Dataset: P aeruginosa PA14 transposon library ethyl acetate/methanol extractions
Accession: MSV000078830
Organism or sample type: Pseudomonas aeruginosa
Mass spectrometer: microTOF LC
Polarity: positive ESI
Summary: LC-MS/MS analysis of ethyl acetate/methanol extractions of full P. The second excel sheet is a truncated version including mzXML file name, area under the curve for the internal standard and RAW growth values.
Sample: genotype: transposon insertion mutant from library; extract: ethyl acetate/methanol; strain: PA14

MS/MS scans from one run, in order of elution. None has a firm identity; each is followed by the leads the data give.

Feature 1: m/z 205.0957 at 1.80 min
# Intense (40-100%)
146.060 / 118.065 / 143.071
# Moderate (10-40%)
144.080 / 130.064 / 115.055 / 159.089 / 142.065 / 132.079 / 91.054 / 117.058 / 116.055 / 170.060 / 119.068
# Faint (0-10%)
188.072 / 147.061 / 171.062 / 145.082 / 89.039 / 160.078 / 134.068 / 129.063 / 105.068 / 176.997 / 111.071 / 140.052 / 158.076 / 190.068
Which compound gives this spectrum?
[M+H]+ of C11H12N2O2, probably Tryptophan, NC(Cc1c[nH]c2ccccc12)C(=O)O. (p = 0.71).
Possible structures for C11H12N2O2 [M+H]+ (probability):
Tryptophan, NC(Cc1c[nH]c2ccccc12)C(=O)O 0.71
none of these 0.29
Fragment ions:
89.039: C7H5+ (loss of C4H8N2O2)
91.054: C7H7+ (loss of C4H6N2O2)
115.055: C9H7+ (loss of C2H6N2O2)
118.065: C8H8N+ (*c1c[nH]c2ccccc12)
130.064: C9H8N+ indolylmethyl (quinolinium)
132.079: C9H10N+ (*Cc1c[nH]c2ccccc12)
142.065: C10H8N+ (loss of CH5NO2)
144.080: C10H10N+ (loss of CH3NO2)
146.060: C9H8NO+ (loss of C2H5NO)
170.060: C11H8NO+ (loss of H2O + NH3)
188.072: C11H10NO2+ (loss of NH3)

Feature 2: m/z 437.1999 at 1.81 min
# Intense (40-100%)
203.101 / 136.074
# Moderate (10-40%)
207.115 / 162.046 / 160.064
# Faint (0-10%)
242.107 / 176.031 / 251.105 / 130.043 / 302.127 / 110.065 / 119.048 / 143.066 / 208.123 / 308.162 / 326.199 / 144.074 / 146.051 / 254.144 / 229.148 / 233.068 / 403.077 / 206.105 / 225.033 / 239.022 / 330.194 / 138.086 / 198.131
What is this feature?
Likely formula C20H28N4O7 ([M+H]+, ion C20H29N4O7+). A better scan would help confirm this. (p = 0.81).
Possible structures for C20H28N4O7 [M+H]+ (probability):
CC(NC(=O)C(N)Cc1ccc(O)cc1)C(=O)N1CCCC1C(=O)NC(CO)C(=O)O (in silico) 0.08
CC(N)C(=O)NC(Cc1ccc(O)cc1)C(=O)N1CCCC1C(=O)NC(CO)C(=O)O (in silico) 0.05
none of these 0.87
Fragment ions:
119.048: C8H7O+
138.086: C3H12N3O3+
176.031: C4H6N3O5+
203.101: C8H15N2O4+
302.127: C19H16N3O+ (loss of CH13NO6)
308.162: C15H22N3O4+ (loss of C5H7NO3)
326.199: C17H28NO5+ (loss of C3HN3O2)

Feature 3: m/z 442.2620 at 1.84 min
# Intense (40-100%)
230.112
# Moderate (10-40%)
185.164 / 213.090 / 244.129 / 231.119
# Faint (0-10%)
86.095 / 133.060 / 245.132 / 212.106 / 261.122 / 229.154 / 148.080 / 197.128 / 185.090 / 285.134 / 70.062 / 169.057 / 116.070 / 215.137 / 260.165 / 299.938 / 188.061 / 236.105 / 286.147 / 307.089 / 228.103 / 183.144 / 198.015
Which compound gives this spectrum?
Likely formula C20H35N5O6 ([M+H]+, ion C20H36N5O6+). (p = 0.76).
Possible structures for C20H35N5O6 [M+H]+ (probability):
CCC(C)C(N)C(=O)NC(C(=O)N1CCCC1C(=O)NC(CC(N)=O)C(=O)O)C(C)C (in silico) 0.10
CC(C)CC(N)C(=O)NC(C(=O)N1CCCC1C(=O)NC(CC(N)=O)C(=O)O)C(C)C (in silico) 0.05
none of these 0.85
Fragment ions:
86.095: C5H12N+
133.060: C4H9N2O3+
185.164: C10H21N2O+
212.106: C14H14NO+
213.090: C14H13O2+
244.129: C10H18N3O4+ (loss of C10H18N2O2)

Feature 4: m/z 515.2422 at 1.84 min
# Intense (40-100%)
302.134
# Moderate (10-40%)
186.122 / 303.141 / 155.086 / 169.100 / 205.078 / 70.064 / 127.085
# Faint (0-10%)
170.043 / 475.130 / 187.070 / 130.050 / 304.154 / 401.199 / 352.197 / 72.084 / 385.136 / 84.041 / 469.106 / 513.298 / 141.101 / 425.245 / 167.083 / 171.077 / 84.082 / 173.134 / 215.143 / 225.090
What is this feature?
Likely formula C21H34N6O9 ([M+H]+, ion C21H35N6O9+). A better scan would help confirm this. (p = 0.76).
Possible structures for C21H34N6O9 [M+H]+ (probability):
CC(C)C(NC(=O)C(N)CC(N)=O)C(=O)N1CCCC1C(=O)NCC(=O)NC(CCC(=O)O)C(=O)O (in silico) 0.15
none of these 0.85
Fragment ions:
70.064: C4H8N+
84.082: C5H10N+
130.050: C5H8NO3+
155.086: C12H11+
167.083: C8H11N2O2+
169.100: C13H13+
171.077: C7H11N2O3+
173.134: C13H17+
205.078: C14H9N2+
215.143: C15H19O+
302.134: C12H20N3O6+

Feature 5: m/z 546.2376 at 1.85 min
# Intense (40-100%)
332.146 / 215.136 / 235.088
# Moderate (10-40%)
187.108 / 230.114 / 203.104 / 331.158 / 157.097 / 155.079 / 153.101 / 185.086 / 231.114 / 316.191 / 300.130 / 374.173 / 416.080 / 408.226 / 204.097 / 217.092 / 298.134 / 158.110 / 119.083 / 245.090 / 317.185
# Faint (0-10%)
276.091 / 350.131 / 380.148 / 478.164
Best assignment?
Likely formula C22H35N5O11 ([M+H]+, ion C22H36N5O11+). A better scan would help confirm this. (p = 0.79).
Possible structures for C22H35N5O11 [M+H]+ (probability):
CC(C)C(NC(=O)C(N)CC(=O)O)C(=O)N1CCCC1C(=O)NC(CO)C(=O)NC(CCC(=O)O)C(=O)O (in silico) 0.08
CC(C)C(N)C(=O)NC(CC(=O)O)C(=O)N1CCCC1C(=O)NC(CO)C(=O)NC(CCC(=O)O)C(=O)O (in silico) 0.03
none of these 0.89
Fragment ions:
119.083: C4H11N2O2+
153.101: C8H13N2O+
157.097: C7H13N2O2+
187.108: C8H15N2O3+
203.104: C8H15N2O4+
204.097: C7H14N3O4+
217.092: C7H13N4O4+
230.114: C9H16N3O4+
235.088: C15H11N2O+
316.191: C19H26NO3+

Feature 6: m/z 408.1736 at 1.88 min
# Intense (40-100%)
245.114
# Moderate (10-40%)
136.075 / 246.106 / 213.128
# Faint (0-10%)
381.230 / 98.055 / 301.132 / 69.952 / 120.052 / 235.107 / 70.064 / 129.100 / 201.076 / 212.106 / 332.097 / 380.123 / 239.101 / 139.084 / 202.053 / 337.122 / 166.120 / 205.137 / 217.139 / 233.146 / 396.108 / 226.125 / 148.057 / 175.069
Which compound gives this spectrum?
Tentatively Tyr-Pro-Glu, NC(Cc1ccc(O)cc1)C(=O)N1CCCC1C(=O)NC(CCC(=O)O)C(=O)O or a related isomer (C19H25N3O7, [M+H]+). A better scan would help confirm this. (p = 0.56).
Possible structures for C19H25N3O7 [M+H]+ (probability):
Tyr-Pro-Glu, NC(Cc1ccc(O)cc1)C(=O)N1CCCC1C(=O)NC(CCC(=O)O)C(=O)O 0.56
none of these 0.44
Fragment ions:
70.064: C4H8N+
136.075: C8H10NO+
166.120: C5H16N3O3+
201.076: C9H13O5+
212.106: C14H14NO+ (loss of C5H12N2O6)
213.128: C15H17O+ (loss of C4H9N3O6)
226.125: C15H16NO+ (loss of C4H10N2O6)
235.107: C12H15N2O3+ (loss of C7H11NO4)
239.101: C11H15N2O4+ (loss of C8H11NO3)
245.114: C10H17N2O5+ (loss of C9H9NO2)
246.106: C9H16N3O5+ (loss of C10H10O2)
337.122: C19H17N2O4+ (loss of H9NO3)

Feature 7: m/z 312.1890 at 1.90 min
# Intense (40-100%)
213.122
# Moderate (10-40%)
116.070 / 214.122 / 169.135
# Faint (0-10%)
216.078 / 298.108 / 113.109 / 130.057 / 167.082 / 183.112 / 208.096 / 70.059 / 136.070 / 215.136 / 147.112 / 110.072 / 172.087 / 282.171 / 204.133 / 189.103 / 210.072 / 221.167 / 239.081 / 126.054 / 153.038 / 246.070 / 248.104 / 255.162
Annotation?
Tentatively Val-pro-pro, CC(C)C(N)C(=O)N1CCCC1C(=O)N1CCCC1C(=O)O or a related isomer (C15H25N3O4, [M+H]+). (p = 0.58).
Possible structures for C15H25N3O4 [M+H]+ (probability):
Val-pro-pro, CC(C)C(N)C(=O)N1CCCC1C(=O)N1CCCC1C(=O)O 0.43
none of these 0.57
Fragment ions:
110.072: C5H8N3+
113.109: C6H13N2+ (loss of C9H13NO4)
116.070: C5H10NO2+ (loss of C10H16N2O2)
126.054: C6H8NO2+ (loss of C9H18N2O2)
136.070: C3H10N3O3+ (loss of C12H16O)
147.112: C6H15N2O2+ (loss of C9H11NO2)
167.082: C8H11N2O2+ (loss of C7H15NO2)
169.135: C9H17N2O+ (loss of C6H9NO3)
183.112: C9H15N2O2+ (loss of C6H11NO2)
204.133: C8H18N3O3+ (loss of C7H8O)
208.096: C11H14NO3+ (loss of C4H12N2O)
213.122: C10H17N2O3+ (loss of C5H9NO)
214.122: C14H16NO+ (loss of CH10N2O3)
215.136: C10H19N2O3+ (loss of C5H7NO)
255.162: C14H23O4+ (loss of CH3N3)

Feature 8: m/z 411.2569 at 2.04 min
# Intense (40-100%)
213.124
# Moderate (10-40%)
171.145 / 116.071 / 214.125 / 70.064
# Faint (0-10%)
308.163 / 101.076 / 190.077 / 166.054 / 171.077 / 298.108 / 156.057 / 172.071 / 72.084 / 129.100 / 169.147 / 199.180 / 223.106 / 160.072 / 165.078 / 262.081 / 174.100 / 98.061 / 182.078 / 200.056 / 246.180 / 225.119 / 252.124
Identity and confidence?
Likely formula C20H34N4O5 ([M+H]+, ion C20H35N4O5+). (p = 0.75).
Possible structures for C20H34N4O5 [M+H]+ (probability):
CC(C)C(N)C(=O)NC(C(=O)N1CCCC1C(=O)N1CCCC1C(=O)O)C(C)C 0.48
none of these 0.52
Fragment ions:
70.064: C4H8N+
98.061: C5H8NO+
116.071: C5H10NO2+
160.072: C5H10N3O3+
171.077: C7H11N2O3+
172.071: C6H10N3O3+
182.078: C4H12N3O5+
199.180: C11H23N2O+
200.056: C8H10NO5+
213.124: C10H17N2O3+ (loss of C10H18N2O2)
225.119: C6H17N4O5+ (loss of C14H18)
246.180: C11H24N3O3+ (loss of C9H11NO2)
252.124: C13H18NO4+ (loss of C7H17N3O)
308.163: C15H22N3O4+ (loss of C5H13NO)

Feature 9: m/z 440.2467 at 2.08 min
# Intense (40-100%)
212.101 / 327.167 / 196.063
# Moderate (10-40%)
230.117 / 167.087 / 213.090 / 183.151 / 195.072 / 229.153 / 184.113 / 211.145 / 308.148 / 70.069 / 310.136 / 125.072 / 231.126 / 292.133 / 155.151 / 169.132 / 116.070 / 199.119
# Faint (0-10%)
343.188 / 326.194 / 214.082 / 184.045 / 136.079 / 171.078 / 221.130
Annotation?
Tentative composition C26H34NO5+. May be an in-source fragment. Much of the strong signal is not assigned to this ion.

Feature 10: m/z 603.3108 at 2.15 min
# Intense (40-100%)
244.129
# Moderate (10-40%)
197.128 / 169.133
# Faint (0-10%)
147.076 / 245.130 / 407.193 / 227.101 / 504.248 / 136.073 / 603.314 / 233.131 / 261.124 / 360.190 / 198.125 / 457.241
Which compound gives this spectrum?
Likely CC(C)C(N)C(=O)N1CCCC1C(=O)NC(Cc1ccc(O)cc1)C(=O)N1CCCC1C(=O)NC(CCC(N)=O)C(=O)O or a close isomer (C29H42N6O8, [M+H]+). (p = 0.78).
Possible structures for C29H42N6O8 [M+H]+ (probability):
CC(C)C(N)C(=O)N1CCCC1C(=O)NC(Cc1ccc(O)cc1)C(=O)N1CCCC1C(=O)NC(CCC(N)=O)C(=O)O 0.78
none of these 0.22
Fragment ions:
136.073: C3H10N3O3+
147.076: C5H11N2O3+
169.133: C9H17N2O+
197.128: C10H17N2O2+
244.129: C10H18N3O4+
261.124: C14H17N2O3+
504.248: C24H34N5O7+ (loss of C5H9NO)
603.314: C29H43N6O8+ (precursor)

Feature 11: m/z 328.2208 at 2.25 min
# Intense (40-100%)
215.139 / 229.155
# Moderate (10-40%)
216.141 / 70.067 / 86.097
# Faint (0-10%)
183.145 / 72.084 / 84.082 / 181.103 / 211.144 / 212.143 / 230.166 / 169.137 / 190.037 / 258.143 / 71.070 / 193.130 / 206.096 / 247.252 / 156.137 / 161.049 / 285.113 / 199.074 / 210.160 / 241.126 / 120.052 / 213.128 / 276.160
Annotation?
Tentatively CCC(C)C(NC(=O)C1CCCN1C(=O)C(N)C(C)C)C(=O)O or a related isomer (C16H29N3O4, [M+H]+). (p = 0.52).
Possible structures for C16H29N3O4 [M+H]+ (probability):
Ile-Pro-Val, CCC(C)C(N)C(=O)N1CCCC1C(=O)NC(C(=O)O)C(C)C 0.29
Leu-Pro-Val, CC(C)CC(N)C(=O)N1CCCC1C(=O)NC(C(=O)O)C(C)C 0.10
CCC(C)C(NC(=O)C1CCCN1C(=O)C(N)C(C)C)C(=O)O 0.03
none of these 0.58
Fragment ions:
70.067: C4H8N+
84.082: C5H10N+
86.097: C5H12N+
181.103: C14H13+ (loss of C2H17N3O4)
211.144: C11H19N2O2+ (loss of C5H11NO2)
212.143: C15H18N+ (loss of CH12N2O4)
215.139: C10H19N2O3+ (loss of C6H11NO)
229.155: C11H21N2O3+ (loss of C5H9NO)
230.166: C14H20N3+ (loss of C2H10O4)

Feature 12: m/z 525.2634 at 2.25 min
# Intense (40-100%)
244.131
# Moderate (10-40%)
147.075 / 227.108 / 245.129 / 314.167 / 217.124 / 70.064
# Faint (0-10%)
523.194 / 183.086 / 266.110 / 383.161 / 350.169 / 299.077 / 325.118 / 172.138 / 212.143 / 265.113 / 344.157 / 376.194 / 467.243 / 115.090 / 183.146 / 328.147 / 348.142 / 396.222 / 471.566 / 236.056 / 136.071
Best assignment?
Tentative composition C23H37N6O8+. A better scan would help confirm this. (p = 0.68).
Fragment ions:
70.064: C4H8N+
136.071: C3H10N3O3+
212.143: C15H18N+
217.124: C14H17O2+
245.129: C14H17N2O2+
265.113: C8H17N4O6+
266.110: C7H16N5O6+
299.077: C13H15O8+
325.118: C13H17N4O6+
383.161: C21H23N2O5+ (loss of C2H14N4O3)
396.222: C18H30N5O5+ (loss of C5H7NO3)

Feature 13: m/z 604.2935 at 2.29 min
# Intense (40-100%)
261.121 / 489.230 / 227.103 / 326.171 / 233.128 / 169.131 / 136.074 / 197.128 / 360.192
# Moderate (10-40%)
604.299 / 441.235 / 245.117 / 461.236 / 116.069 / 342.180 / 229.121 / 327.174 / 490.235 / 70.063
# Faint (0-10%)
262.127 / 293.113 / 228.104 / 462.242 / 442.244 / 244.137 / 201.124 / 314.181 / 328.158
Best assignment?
Likely beta-casochemotide-1, CC(C)C(NC(=O)C1CCCN1C(=O)C(N)Cc1ccc(O)cc1)C(=O)NC(CCC(=O)O)C(=O)N1CCCC1C(=O)O or a close isomer (C29H41N5O9, [M+H]+). (p = 0.73).
Possible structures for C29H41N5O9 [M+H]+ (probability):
beta-casochemotide-1, CC(C)C(NC(=O)C1CCCN1C(=O)C(N)Cc1ccc(O)cc1)C(=O)NC(CCC(=O)O)C(=O)N1CCCC1C(=O)O 0.73
none of these 0.27
Fragment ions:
70.063: C4H8N+
197.128: C10H17N2O2+
201.124: C9H17N2O3+
227.103: C10H15N2O4+
229.121: C15H17O2+
233.128: C13H17N2O2+
245.117: C15H17O3+
293.113: C14H17N2O5+
461.236: C23H33N4O6+ (loss of C6H9NO3)
489.230: C24H33N4O7+ (loss of C5H9NO2)
604.299: C29H42N5O9+ (precursor)

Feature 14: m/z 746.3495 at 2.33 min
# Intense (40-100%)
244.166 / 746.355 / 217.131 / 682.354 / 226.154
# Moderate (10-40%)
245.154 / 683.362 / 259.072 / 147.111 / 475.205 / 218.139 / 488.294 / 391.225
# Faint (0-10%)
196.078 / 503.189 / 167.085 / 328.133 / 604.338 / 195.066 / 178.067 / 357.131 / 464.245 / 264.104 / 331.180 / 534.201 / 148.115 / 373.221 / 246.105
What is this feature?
Tentative composition C35H52N7O9S+. A better scan would help confirm this. (p = 0.69).
Possible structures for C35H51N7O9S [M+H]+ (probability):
CS(=O)CCC(NC(=O)C1CCC(=O)N1)C(=O)N1CCCC1C(=O)NC(Cc1ccccc1)C(=O)N1CCCC1C(=O)NC(CCCCN)C(=O)O (in silico) 0.12
none of these 0.88
Fragment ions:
226.154: C11H20N3O2+
244.166: C11H22N3O3+
746.355: C35H52N7O9S+ (precursor)

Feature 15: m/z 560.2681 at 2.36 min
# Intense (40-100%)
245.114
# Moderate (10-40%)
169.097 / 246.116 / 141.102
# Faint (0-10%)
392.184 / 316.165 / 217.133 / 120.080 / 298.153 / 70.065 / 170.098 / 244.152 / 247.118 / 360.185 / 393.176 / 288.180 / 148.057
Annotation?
Likely CC(N)C(=O)N1CCCC1C(=O)NC(Cc1ccccc1)C(=O)N1CCCC1C(=O)NC(CCC(=O)O)C(=O)O or a close isomer (C27H37N5O8, [M+H]+). (p = 0.77).
Possible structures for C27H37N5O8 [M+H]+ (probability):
CC(N)C(=O)N1CCCC1C(=O)NC(Cc1ccccc1)C(=O)N1CCCC1C(=O)NC(CCC(=O)O)C(=O)O 0.77
none of these 0.23
Fragment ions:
70.065: C4H8N+
120.080: C8H10N+
141.102: C7H13N2O+
169.097: C8H13N2O2+
217.133: C13H17N2O+

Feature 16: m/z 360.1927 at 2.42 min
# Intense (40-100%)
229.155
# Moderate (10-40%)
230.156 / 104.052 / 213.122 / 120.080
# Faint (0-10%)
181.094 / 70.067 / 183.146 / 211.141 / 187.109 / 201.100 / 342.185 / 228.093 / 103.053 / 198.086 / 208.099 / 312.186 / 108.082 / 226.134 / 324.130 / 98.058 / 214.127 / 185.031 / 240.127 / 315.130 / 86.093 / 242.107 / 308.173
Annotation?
Likely formula C16H29N3O4S ([M+H]+, ion C16H30N3O4S+). A better scan would help confirm this. (p = 0.71).
Possible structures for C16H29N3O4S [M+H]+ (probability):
Met-Pro-Leu, CSCCC(N)C(=O)N1CCCC1C(=O)NC(CC(C)C)C(=O)O 0.12
Met-Pro-Ile, CCC(C)C(NC(=O)C1CCCN1C(=O)C(N)CCSC)C(=O)O 0.10
none of these 0.78
Fragment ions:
70.067: C4H8N+
98.058: C5H8NO+
103.053: C8H7+
104.052: C4H10NS+
108.082: C7H10N+
120.080: C8H10N+
198.086: C8H12N3O3+ (loss of C8H18OS)
208.099: C8H18NO3S+ (loss of C8H12N2O)
213.122: C10H17N2O3+ (loss of C6H13NOS)
226.134: C14H16N3+ (loss of C2H14O4S)
229.155: C11H21N2O3+ (loss of C5H9NOS)
240.127: C9H22NO4S+ (loss of C7H8N2)
342.185: C16H28N3O3S+ (loss of H2O)

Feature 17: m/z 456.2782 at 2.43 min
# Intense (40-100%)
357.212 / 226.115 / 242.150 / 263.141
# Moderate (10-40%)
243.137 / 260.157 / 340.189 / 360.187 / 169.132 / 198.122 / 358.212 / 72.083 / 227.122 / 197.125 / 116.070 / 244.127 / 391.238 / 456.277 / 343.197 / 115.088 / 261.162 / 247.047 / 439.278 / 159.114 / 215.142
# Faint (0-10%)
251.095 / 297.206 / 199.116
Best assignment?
Likely formula C21H37N5O6 ([M+H]+, ion C21H38N5O6+). (p = 0.79).
Possible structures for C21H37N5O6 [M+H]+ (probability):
CC(C)CC(NC(=O)C(CCC(N)=O)NC(=O)C1CCCN1C(=O)C(N)C(C)C)C(=O)O (in silico) 0.07
CCC(C)C(NC(=O)C(CCC(N)=O)NC(=O)C1CCCN1C(=O)C(N)C(C)C)C(=O)O (in silico) 0.04
none of these 0.89
Fragment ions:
72.083: C4H10N+
115.088: C5H11N2O+
116.070: C5H10NO2+
159.114: C7H15N2O2+
197.125: C5H17N4O4+
198.122: C9H16N3O2+
215.142: C15H19O+
226.115: C5H16N5O5+
227.122: C7H19N2O6+
242.150: C11H20N3O3+
247.047: C10H7N4O4+
343.197: C15H27N4O5+ (loss of C6H11NO)
357.212: C16H29N4O5+ (loss of C5H9NO)
360.187: C14H26N5O6+ (loss of C7H12)
391.238: C20H31N4O4+ (loss of CH7NO2)
456.277: C21H38N5O6+ (precursor)

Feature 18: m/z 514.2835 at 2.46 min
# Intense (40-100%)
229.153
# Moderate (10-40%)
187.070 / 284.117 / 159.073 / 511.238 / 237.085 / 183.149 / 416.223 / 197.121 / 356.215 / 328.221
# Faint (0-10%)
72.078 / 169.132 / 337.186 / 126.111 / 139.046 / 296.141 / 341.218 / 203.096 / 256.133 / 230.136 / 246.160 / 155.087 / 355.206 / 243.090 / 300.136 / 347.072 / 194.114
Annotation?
Tentative composition C23H40N5O8+. A better scan would help confirm this. (p = 0.74).
Fragment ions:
155.087: C12H11+
183.149: C10H19N2O+
187.070: C7H11N2O4+
194.114: C6H16N3O4+
229.153: C11H21N2O3+
230.136: C11H20NO4+
246.160: C14H20N3O+
256.133: C16H18NO2+
284.117: C7H18N5O7+

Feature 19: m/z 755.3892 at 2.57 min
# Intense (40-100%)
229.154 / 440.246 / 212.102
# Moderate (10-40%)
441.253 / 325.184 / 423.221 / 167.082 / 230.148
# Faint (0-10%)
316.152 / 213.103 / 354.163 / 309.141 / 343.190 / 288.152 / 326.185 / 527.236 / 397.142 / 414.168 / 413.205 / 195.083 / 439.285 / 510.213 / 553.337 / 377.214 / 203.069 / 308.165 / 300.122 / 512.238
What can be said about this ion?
Likely formula C33H54N8O12 ([M+H]+, ion C33H55N8O12+). (p = 0.84).
Fragment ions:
167.082: C8H11N2O2+
230.148: C10H20N3O3+
512.238: C22H34N5O9+
